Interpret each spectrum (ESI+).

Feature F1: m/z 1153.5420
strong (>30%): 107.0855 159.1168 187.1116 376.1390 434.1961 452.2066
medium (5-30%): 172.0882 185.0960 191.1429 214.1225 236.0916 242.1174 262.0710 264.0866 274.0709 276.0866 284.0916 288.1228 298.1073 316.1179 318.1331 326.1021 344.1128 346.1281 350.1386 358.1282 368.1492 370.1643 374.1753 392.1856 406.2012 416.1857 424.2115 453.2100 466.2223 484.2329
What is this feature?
C58H81N4O20+; most likely C29H40N2O10 as [2M+H]+. No structure assigned. Another ion of the same compound would help confirm this. Retention time: 287 s.
Peaks: 484.2329: C27H34NO7+; 424.2115: C25H30NO5+; 376.1390: C19H22NO7+; 370.1643: C21H24NO5+; 368.1492: C21H22NO5+; 358.1282: C19H20NO6+; 346.1281: C18H20NO6+; 344.1128: C18H18NO6+; 326.1021: C18H16NO5+; 318.1331: C17H20NO5+; 316.1179: C17H18NO5+; 298.1073: C17H16NO4+; 288.1228: C16H18NO4+; 284.0916: C16H14NO4+; 276.0866: C14H14NO5+; 274.0709: C14H12NO5+; 264.0866: C13H14NO5+; 262.0710: C13H12NO5+; 242.1174: C15H16NO2+; 236.0916: C12H14NO4+; 214.1225: C14H16NO+; 191.1429: C13H19O+; 187.1116: C13H15O+; 185.0960: C13H13O+; 172.0882: C12H12O+•; 159.1168: C12H15+; 107.0855: C8H11+

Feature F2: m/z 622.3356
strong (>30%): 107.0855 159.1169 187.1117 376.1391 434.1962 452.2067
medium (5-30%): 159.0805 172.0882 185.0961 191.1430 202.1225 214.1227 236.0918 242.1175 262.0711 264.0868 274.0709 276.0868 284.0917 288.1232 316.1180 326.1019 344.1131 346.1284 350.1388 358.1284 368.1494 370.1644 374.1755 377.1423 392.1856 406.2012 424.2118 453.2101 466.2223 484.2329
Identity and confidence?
Tentative composition C31H48N3O10+. Retention time: 288 s.
Peaks: 484.2329: C24H36O10+•; 466.2223: C24H34O9+•; 376.1391: C19H22NO7+; 374.1755: C12H28N3O10+; 370.1644: C21H24NO5+; 358.1284: C19H20NO6+; 346.1284: C18H20NO6+; 344.1131: C18H18NO6+; 326.1019: C18H16NO5+; 316.1180: C17H18NO5+; 288.1232: C16H18NO4+; 284.0917: C16H14NO4+; 276.0868: C14H14NO5+; 274.0709: C14H12NO5+; 264.0868: C13H14NO5+; 262.0711: C13H12NO5+; 242.1175: C15H16NO2+; 236.0918: C12H14NO4+; 214.1227: C14H16NO+; 202.1225: C13H16NO+; 191.1430: C13H19O+; 187.1117: C13H15O+; 185.0961: C13H13O+; 172.0882: C12H12O+•; 159.1169: C12H15+; 159.0805: C11H11O+; 107.0855: C8H11+
Ranked candidates: COC1C=CC=C(C)C(=O)Nc2cc(O)c(NCC(O)CO)c(c2O)CC(C)CC(OC)C(O)C(C)C=C(C)C1OC(N)=O as [M+H]+: 25%; COC1=C2C(=O)C(=CC1=O)NC(=O)C(C)=CC=CC(OC)C(OC(N)=O)C(C)=CC(C)C(OC)C(OC)CC(C)C2OC as [M+NH4]+: 4%; something else: 71%

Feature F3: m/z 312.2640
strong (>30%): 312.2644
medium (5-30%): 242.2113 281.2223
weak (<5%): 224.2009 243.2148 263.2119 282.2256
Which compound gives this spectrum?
Tentative composition C17H34N3O2+. Retention time: 290 s.
Peaks: 312.2644: precursor; 281.2223: C16H29N2O2+ (loss of CH5N); 263.2119: C16H27N2O+ (loss of CH7NO); 242.2113: C14H28NO2+ (loss of C3H6N2); 224.2009: C14H26NO+ (loss of C3H8N2O)

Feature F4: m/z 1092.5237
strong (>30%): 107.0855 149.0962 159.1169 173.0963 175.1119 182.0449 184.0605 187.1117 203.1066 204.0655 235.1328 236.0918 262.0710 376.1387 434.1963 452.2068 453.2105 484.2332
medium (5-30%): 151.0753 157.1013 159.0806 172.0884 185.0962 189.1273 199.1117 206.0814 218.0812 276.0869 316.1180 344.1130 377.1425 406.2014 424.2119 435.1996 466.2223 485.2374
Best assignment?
By mass alone: 159.1169 C12H15+, 157.1013 C12H13+, 149.0962 C10H13O+, 107.0855 C8H11+. Retention time: 290 s.

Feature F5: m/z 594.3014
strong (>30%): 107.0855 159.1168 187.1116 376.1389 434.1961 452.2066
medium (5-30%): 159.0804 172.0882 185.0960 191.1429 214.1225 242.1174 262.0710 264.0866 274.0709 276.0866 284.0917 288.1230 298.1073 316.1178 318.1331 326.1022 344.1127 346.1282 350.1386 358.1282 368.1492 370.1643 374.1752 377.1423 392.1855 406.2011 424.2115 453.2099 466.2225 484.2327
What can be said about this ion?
C29H44N3O10+; most likely C29H40N2O10 as [M+NH4]+. No structure assigned. Retention time: 290 s.
Peaks: 484.2327: C27H34NO7+; 466.2225: C27H32NO6+; 452.2066: C26H30NO6+; 434.1961: C26H28NO5+; 424.2115: C22H32O8+•; 376.1389: C19H22NO7+; 374.1752: C12H28N3O10+; 370.1643: C21H24NO5+; 358.1282: C19H20NO6+; 346.1282: C18H20NO6+; 344.1127: C18H18NO6+; 326.1022: C18H16NO5+; 318.1331: C17H20NO5+; 316.1178: C17H18NO5+; 298.1073: C17H16NO4+; 288.1230: C16H18NO4+; 284.0917: C16H14NO4+; 276.0866: C14H14NO5+; 274.0709: C14H12NO5+; 264.0866: C13H14NO5+; 262.0710: C13H12NO5+; 242.1174: C15H16NO2+; 214.1225: C14H16NO+; 191.1429: C13H19O+; 187.1116: C13H15O+; 185.0960: C13H13O+; 172.0882: C12H12O+•; 159.1168: C12H15+; 159.0804: C11H11O+; 107.0855: C8H11+

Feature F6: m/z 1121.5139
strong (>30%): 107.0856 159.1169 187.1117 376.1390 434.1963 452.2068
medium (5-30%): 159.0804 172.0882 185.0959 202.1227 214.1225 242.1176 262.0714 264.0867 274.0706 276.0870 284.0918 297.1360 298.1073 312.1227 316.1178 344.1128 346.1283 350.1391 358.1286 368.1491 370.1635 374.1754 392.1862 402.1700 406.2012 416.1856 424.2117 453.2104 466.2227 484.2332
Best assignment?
By mass alone: 159.1169 C12H15+, 107.0856 C8H11+. Retention time: 291 s.

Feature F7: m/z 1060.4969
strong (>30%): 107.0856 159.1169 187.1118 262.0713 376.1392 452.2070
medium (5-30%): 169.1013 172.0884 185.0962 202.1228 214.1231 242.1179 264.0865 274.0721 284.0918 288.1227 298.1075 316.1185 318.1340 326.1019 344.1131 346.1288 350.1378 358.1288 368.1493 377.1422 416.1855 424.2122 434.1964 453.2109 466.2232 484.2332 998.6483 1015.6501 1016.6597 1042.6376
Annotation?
By mass alone: 169.1013 C13H13+, 159.1169 C12H15+, 107.0856 C8H11+. Retention time: 292 s.

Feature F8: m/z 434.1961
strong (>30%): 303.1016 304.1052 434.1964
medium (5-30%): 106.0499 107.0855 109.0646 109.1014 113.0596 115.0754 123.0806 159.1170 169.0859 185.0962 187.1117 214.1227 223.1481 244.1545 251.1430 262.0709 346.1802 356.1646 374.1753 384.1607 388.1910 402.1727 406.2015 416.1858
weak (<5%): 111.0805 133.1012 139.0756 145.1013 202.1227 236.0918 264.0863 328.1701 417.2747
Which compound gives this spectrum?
Tentative composition C26H28NO5+. This scan alone may not settle the call. Retention time: 292 s.
Peaks: 434.1964: precursor; 416.1858: C26H26NO4+ (loss of H2O); 406.2015: C25H28NO4+ (loss of CO); 388.1910: C25H26NO3+ (loss of CH2O2); 384.1607: C25H22NO3+ (loss of CH6O2); 374.1753: C24H24NO3+ (loss of C2H4O2); 356.1646: C24H22NO2+ (loss of C2H6O3); 346.1802: C23H24NO2+ (loss of C3H4O3); 328.1701: C23H22NO+; 303.1016: C20H15O3+; 264.0863: C13H14NO5+; 262.0709: C13H12NO5+; 251.1430: C18H19O+; 236.0918: C12H14NO4+; 223.1481: C17H19+; 214.1227: C14H16NO+; 202.1227: C13H16NO+; 187.1117: C13H15O+; 185.0962: C13H13O+; 169.0859: C9H13O3+; 159.1170: C12H15+; 145.1013: C11H13+; 139.0756: C8H11O2+; 133.1012: C10H13+; 123.0806: C8H11O+; 115.0754: C6H11O2+; 113.0596: C6H9O2+; 111.0805: C7H11O+; 109.1014: C8H13+; 109.0646: C7H9O+; 107.0855: C8H11+; 106.0499: C3H8NO3+

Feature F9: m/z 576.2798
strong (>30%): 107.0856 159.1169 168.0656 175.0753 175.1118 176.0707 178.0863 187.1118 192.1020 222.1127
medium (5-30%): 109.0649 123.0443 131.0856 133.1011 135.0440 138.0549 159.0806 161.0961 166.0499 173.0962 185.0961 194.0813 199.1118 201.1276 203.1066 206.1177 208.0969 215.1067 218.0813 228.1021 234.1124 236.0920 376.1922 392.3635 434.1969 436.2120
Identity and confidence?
Tentative composition C30H42NO10+. Retention time: 292 s.
Peaks: 236.0920: C12H14NO4+; 234.1124: C13H16NO3+; 228.1021: C14H14NO2+; 222.1127: C12H16NO3+; 218.0813: C12H12NO3+; 215.1067: C14H15O2+; 208.0969: C11H14NO3+; 206.1177: C12H16NO2+; 203.1066: C13H15O2+; 201.1276: C14H17O+; 199.1118: C14H15O+; 194.0813: C10H12NO3+; 192.1020: C11H14NO2+; 187.1118: C13H15O+; 185.0961: C13H13O+; 178.0863: C10H12NO2+; 176.0707: C10H10NO2+; 175.1118: C12H15O+; 175.0753: C11H11O2+; 173.0962: C12H13O+; 168.0656: C8H10NO3+; 166.0499: C8H8NO3+; 161.0961: C11H13O+; 159.1169: C12H15+; 159.0806: C11H11O+; 135.0440: C8H7O2+; 133.1011: C10H13+; 131.0856: C10H11+; 123.0443: C7H7O2+; 109.0649: C7H9O+; 107.0856: C8H11+

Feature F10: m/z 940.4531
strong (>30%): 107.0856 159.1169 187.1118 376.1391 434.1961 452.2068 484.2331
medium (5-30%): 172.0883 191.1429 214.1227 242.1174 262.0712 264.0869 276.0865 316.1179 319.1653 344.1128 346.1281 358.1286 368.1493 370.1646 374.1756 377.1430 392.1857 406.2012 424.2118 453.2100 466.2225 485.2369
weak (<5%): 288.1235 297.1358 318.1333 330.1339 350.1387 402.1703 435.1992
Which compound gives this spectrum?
By mass alone: 159.1169 C12H15+, 107.0856 C8H11+. Retention time: 293 s.

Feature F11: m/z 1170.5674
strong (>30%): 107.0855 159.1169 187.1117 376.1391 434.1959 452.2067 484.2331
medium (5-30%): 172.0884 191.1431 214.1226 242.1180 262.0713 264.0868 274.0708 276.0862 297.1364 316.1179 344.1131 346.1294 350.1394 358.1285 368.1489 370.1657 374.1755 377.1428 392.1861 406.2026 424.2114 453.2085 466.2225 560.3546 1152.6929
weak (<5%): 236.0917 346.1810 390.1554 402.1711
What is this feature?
C58H84N5O20+; most likely C29H40N2O10 as [2M+NH4]+. No structure assigned. Another ion of the same compound would help confirm this. Retention time: 295 s.
Peaks: 276.0862: C14H14NO5+; 242.1180: C15H16NO2+; 236.0917: C12H14NO4+; 214.1226: C14H16NO+; 191.1431: C13H19O+; 187.1117: C13H15O+; 159.1169: C12H15+; 107.0855: C8H11+

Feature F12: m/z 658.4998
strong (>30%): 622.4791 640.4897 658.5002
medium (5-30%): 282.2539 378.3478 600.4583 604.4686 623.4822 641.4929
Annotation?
Mass differences fit H2O to 640.4897, 2 H2O to 622.4791. Retention time: 295 s.

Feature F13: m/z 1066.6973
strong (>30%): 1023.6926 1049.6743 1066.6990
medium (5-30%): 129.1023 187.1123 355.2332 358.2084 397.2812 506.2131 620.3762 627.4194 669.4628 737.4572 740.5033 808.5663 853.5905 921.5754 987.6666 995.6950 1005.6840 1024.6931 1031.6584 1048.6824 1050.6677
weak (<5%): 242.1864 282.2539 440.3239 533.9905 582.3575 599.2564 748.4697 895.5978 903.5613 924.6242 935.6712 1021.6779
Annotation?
C50H92N13O12+; most likely C50H91N13O12 as [M+H]+. No structure assigned. Retention time: 295 s.
Peaks: 1066.6990: precursor; 1050.6677: C49H88N13O12+ (loss of CH4); 1049.6743: C50H89N12O12+ (loss of NH3); 1048.6824: C50H90N13O11+ (loss of H2O); 1031.6584: C50H87N12O11+ (loss of H2O + NH3); 1023.6926: C49H91N12O11+ (loss of HNCO); 1021.6779: C49H89N12O11+ (loss of CH3NO); 1005.6840: C49H89N12O10+ (loss of CH3NO2); 995.6950: C48H91N12O10+ (loss of C2HNO2); 987.6666: C49H87N12O9+ (loss of CH5NO3); 921.5754: C44H77N10O11+; 737.4572: C35H61N8O9+; 282.2539: C16H32N3O+; 242.1864: C12H24N3O2+; 187.1123: C13H15O+; 129.1023: C6H13N2O+

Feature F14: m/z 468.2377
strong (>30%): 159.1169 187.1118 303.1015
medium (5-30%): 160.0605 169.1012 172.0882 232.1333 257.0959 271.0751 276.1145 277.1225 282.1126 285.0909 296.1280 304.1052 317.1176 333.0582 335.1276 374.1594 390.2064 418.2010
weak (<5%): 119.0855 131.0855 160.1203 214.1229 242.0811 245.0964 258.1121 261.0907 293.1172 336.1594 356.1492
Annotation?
C27H34NO6+; most likely C27H33NO6 as [M+H]+. No structure assigned. Retention time: 295 s.
Peaks: 418.2010: C26H28NO4+ (loss of CH6O2); 390.2064: C25H28NO3+ (loss of C2H6O3); 374.1594: C20H24NO6+ (loss of C7H10); 335.1276: C21H19O4+; 296.1280: C18H18NO3+; 282.1126: C17H16NO3+; 277.1225: C19H17O2+; 261.0907: C18H13O2+; 257.0959: C19H13O+; 232.1333: C14H18NO2+; 187.1118: C13H15O+; 172.0882: C12H12O+•; 169.1012: C13H13+; 160.0605: C6H10NO4+; 159.1169: C12H15+

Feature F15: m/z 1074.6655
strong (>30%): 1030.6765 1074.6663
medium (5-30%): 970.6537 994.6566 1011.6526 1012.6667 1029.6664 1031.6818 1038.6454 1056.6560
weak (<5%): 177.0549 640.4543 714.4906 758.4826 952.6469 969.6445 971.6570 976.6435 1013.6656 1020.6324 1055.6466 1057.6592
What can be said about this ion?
Tentative composition C54H96N3O18+. Retention time: 296 s.
Peaks: 1074.6663: precursor; 1056.6560: C54H94N3O17+ (loss of H2O); 1038.6454: C54H92N3O16+ (loss of 2 H2O); 1030.6765: C53H96N3O16+ (loss of CO2); 1029.6664: C53H95N3O16+•; 1012.6667: C53H94N3O15+ (loss of CH2O3); 994.6566: C53H92N3O14+ (loss of CH4O4); 970.6537: C51H92N3O14+; 969.6445: C48H93N2O17+; 952.6469: C51H90N3O13+

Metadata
Species: Streptomyces sp.
Mass spectrometer: Q Exactive
Preparation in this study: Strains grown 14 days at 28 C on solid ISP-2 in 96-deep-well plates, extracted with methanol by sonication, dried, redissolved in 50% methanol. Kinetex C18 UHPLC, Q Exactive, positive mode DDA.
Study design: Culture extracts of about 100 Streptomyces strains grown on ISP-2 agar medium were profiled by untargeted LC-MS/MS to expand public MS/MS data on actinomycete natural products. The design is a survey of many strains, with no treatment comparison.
Extract: methanol
Time: 14 days
Method: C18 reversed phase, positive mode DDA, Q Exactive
Medium: ISP-2 agar
Material: culture extract
Project: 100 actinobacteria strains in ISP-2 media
